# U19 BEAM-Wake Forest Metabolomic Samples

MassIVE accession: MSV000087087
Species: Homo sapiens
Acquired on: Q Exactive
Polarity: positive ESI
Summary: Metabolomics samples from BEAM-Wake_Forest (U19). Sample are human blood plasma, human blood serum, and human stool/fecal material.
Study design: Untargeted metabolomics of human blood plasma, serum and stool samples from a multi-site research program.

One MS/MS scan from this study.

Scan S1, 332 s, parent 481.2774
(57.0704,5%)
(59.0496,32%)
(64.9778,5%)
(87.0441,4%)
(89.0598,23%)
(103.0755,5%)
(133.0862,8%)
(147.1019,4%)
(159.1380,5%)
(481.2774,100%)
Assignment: Likely formula C24H42O8 ([M+Na]+, ion C24H42NaO8+). Another ion of the same compound would help confirm this. (p = 0.86).
Peak formulas, by exact mass: 481.2774 precursor | 159.1380 C9H19O2+ | 147.1019 C7H15O3+ | 133.0862 C6H13O3+ | 103.0755 C5H11O2+ | 89.0598 C4H9O2+ | 87.0441 C4H7O2+ | 59.0496 C3H7O+ | 57.0704 C4H9+
